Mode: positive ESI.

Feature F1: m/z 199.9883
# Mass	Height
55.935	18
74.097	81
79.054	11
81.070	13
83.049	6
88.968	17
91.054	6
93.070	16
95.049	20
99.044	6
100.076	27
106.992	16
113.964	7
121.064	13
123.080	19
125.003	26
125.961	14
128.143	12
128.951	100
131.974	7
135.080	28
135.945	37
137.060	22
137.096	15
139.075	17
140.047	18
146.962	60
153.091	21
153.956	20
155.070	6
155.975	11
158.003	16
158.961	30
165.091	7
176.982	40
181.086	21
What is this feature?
Likely inorganic or metal-containing ion. RT 1.2 min.

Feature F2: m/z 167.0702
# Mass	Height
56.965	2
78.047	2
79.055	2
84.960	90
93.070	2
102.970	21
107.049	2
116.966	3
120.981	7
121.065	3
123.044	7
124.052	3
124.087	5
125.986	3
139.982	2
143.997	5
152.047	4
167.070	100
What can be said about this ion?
Composition C9H11O3+; not identified further. This scan alone may not settle the call. Much of the strong signal is not assigned to this ion. RT 1.4 min.

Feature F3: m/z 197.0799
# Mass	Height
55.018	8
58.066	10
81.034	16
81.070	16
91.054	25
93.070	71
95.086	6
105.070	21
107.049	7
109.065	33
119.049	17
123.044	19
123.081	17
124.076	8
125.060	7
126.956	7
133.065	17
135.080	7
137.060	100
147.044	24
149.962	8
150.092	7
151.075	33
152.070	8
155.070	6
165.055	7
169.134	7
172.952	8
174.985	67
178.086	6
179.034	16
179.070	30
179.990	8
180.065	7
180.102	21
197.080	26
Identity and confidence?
C10H13O4+; most likely C10H12O4 as [M+H]+. No structure assigned. RT 1.4 min.
Fragment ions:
197.080 C10H13O4+ (precursor)
179.070 C10H11O3+ loss of H2O
165.055 C9H9O3+ loss of CH4O
155.070 C8H11O3+ loss of C2H2O
151.075 C9H11O2+ loss of CH2O2
147.044 C9H7O2+ loss of CH6O2
135.080 C9H11O+ loss of CH2O3
133.065 C9H9O+ loss of CH2O2 + H2O
125.060 C7H9O2+ loss of C3H4O2
123.081 C8H11O+ loss of C2H2O3
123.044 C7H7O2+ loss of C3H6O2
119.049 C8H7O+ loss of C2H6O3
109.065 C7H9O+ loss of C3H4O3
107.049 C7H7O+ loss of C3H6O3
105.070 C8H9+ loss of C2H4O4
95.086 C7H11+ loss of C3H2O4
93.070 C7H9+ loss of C3H4O4
91.054 C7H7+ loss of C3H6O4
81.070 C6H9+ loss of C4H4O4
81.034 C5H5O+ loss of C5H8O3
55.018 C3H3O+ loss of C7H10O3

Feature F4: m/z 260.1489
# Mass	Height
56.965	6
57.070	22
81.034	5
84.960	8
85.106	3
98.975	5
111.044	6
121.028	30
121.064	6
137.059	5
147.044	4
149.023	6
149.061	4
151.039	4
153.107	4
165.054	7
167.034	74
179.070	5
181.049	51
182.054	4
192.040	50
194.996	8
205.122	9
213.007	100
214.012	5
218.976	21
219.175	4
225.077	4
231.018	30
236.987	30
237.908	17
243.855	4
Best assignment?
Best ion formula, uncertain: C12H22NO5+. Much of the strong signal is not assigned to this ion. RT 1.3 min.

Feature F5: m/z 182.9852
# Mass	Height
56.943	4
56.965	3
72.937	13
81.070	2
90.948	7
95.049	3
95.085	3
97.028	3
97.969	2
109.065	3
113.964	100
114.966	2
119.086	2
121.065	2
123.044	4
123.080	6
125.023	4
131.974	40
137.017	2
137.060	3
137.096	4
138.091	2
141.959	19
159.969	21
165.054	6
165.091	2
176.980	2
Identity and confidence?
Likely inorganic or metal-containing ion. RT 1.2 min.

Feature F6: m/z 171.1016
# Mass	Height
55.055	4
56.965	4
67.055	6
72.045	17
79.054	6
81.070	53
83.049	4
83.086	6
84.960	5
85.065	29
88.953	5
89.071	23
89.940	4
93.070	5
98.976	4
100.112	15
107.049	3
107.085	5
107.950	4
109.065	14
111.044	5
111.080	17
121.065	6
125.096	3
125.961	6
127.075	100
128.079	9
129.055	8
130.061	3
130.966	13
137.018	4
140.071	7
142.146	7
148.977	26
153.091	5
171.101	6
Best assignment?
C9H15O3+; most likely C9H14O3 as [M+H]+. No structure assigned. RT 1.3 min.
Fragment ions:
171.101 C9H15O3+ (precursor)
153.091 C9H13O2+ loss of H2O
129.055 C6H9O3+ loss of C3H6
127.075 C7H11O2+ loss of C2H4O
121.065 C8H9O+ loss of CH6O2
111.080 C7H11O+ loss of C2H4O2
111.044 C6H7O2+ loss of C3H8O
109.065 C7H9O+ loss of C2H6O2
107.085 C8H11+ loss of CH2O2 + H2O
93.070 C7H9+ loss of C2H6O3
85.065 C5H9O+ loss of C4H6O2
83.086 C6H11+ loss of C3H4O3
83.049 C5H7O+ loss of C4H8O2
81.070 C6H9+ loss of C3H6O3
79.054 C6H7+ loss of C3H8O3
67.055 C5H7+ loss of C4H8O3
55.055 C4H7+ loss of C5H8O3

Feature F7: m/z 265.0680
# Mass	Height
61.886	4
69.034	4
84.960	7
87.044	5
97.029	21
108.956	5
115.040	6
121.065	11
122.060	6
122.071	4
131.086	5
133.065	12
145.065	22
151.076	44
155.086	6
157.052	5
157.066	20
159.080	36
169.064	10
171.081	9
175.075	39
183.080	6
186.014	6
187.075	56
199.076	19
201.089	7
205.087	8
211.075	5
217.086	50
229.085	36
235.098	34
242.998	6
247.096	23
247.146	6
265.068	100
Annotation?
Composition C11H14NaO6+; not identified further. Another ion of the same compound would help confirm this. RT 1.2 min.

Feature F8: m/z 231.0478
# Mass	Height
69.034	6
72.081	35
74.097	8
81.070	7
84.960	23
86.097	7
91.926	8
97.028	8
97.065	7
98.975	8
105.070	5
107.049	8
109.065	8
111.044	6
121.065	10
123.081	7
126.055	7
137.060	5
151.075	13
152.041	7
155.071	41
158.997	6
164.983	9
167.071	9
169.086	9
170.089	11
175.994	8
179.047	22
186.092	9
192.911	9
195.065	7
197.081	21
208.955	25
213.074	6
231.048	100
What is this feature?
Fragments with one fitting formula: 107.049 C7H7O+, 105.070 C8H9+, 69.034 C4H5O+. RT 1.2 min.

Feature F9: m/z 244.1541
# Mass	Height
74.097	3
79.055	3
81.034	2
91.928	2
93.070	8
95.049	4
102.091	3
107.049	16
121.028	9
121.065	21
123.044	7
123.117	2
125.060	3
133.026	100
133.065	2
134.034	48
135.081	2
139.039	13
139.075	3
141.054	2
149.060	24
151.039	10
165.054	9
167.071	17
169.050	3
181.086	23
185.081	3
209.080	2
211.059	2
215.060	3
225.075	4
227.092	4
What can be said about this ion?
Best ion formula, uncertain: C12H22NO4+. Much of the strong signal is not assigned to this ion. RT 1.4 min.

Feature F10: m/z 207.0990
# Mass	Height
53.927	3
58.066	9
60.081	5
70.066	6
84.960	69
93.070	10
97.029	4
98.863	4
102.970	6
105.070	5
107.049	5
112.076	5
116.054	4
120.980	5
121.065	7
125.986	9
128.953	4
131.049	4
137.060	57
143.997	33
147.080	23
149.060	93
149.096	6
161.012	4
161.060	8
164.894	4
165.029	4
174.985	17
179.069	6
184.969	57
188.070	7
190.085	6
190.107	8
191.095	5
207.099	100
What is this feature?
Composition C10H16NaO3+; not identified further. Another ion of the same compound would help confirm this. RT 1.4 min.

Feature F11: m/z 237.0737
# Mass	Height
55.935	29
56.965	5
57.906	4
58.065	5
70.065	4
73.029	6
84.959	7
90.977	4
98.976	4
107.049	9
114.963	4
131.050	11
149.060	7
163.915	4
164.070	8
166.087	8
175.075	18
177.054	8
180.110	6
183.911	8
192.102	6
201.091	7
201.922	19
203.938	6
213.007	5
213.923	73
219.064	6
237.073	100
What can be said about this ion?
Likely inorganic or metal-containing ion. This scan alone may not settle the call. RT 1.3 min.

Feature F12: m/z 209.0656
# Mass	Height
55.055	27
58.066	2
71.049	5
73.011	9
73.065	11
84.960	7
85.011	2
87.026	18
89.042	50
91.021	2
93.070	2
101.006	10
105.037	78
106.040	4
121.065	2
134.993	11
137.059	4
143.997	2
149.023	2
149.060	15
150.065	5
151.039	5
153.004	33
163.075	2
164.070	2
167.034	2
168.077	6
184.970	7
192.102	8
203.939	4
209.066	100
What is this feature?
The ion at 105.037 would be the monomer if this is a proton-bound dimer. Neutral losses: C4H8 to 153.004. Fragments with one fitting formula: 73.065 C4H9O+, 71.049 C4H7O+, 55.055 C4H7+. Candidate ion formulas, none certain: C8H17O2S2+ (score 0.40, explains 65%). RT 1.2 min.

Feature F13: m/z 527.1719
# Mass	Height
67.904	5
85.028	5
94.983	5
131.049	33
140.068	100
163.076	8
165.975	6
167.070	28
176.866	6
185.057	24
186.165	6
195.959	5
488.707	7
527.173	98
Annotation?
Best ion formula, uncertain: C22H32NaO13+. Another ion of the same compound would help confirm this. RT 1.4 min.

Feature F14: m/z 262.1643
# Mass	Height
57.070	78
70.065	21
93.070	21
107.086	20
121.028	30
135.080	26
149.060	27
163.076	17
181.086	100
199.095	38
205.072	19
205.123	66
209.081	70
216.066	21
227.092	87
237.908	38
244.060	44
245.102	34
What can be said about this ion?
Best ion formula, uncertain: C12H24NO5+. Another ion of the same compound would help confirm this. RT 1.3 min.

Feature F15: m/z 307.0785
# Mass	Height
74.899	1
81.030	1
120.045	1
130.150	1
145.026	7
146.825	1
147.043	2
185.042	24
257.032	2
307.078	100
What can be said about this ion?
[M+Na]+ of C13H16O7; a weak lead is Helicin, O=Cc1ccccc1OC1OC(CO)C(O)C(O)C1O or something close to it. RT 1.4 min.
Structure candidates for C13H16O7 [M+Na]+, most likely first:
Helicin, O=Cc1ccccc1OC1OC(CO)C(O)C(O)C1O: 57%
Benzoyl-beta-D-glucoside, O=C(OC1OC(CO)C(O)C(O)C1O)c1ccccc1: 7%
none of these: 36%
Fragment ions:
307.078 C13H16NaO7+ (precursor)
185.042 C6H10NaO5+ loss of C7H6O2
147.043 C9H7O2+ loss of C4H9NaO5
145.026 C7H6NaO2+ loss of C6H10O5

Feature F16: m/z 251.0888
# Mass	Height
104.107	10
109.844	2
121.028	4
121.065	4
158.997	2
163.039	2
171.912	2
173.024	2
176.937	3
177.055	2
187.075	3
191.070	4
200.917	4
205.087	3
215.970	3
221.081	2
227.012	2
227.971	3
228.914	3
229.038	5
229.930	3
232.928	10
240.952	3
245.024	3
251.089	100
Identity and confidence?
Composition C11H16NaO5+; not identified further. Another ion of the same compound would help confirm this. RT 1.4 min.

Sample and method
Organism or sample type: Mus musculus
MS platform: Q Exactive
Preparation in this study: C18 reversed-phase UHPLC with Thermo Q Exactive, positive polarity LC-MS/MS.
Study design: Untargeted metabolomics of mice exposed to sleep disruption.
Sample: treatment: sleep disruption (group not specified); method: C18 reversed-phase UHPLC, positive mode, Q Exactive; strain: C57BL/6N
Title: ONR MouseStudy
Tags: Sleep disruption
